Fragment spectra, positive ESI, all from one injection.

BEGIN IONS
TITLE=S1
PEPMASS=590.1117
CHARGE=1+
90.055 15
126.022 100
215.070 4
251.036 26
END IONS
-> By mass alone: 90.055 C3H8NO2+. Formula candidates: C18H30N3O15P2+ (score 0.28, explains 91%); C23H28NO15S+ (score 0.17, explains 91%). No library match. Elutes at 439 s. Collision energy 35.

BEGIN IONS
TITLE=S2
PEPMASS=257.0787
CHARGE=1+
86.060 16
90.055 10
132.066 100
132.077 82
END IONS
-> By mass alone: 132.066 C5H10NO3+, 90.055 C3H8NO2+, 86.060 C4H8NO+. Formula candidates: C7H17N2O6S+ (score 0.12, explains 92%). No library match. Elutes at 439 s. Collision energy 35.

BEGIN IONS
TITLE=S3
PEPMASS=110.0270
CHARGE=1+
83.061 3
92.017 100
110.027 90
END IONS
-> Precursor loses H2O to 92.017. [M+H]+ of C2H7NO2S, probably Hypotaurine, NCCS(=O)O. (p = 0.77). Elutes at 449 s. Collision energy 35.
Possible structures for C2H7NO2S [M+H]+ (probability): Hypotaurine, NCCS(=O)O: 0.77 | none of these: 0.23

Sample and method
Source: Mus musculus
MS platform: Thermo Q Exactive Orbitrap
This injection: health: normal pregnancy (euglycemic); material: fetal brain; genotype: wild type dam; time: embryonic day 15; treatment: 13C-glucose infusion of dam for 3 hours; chromatography: HILIC; SeQuant ZIC-HILIC (150 x 2.1mm,5um)
Dataset: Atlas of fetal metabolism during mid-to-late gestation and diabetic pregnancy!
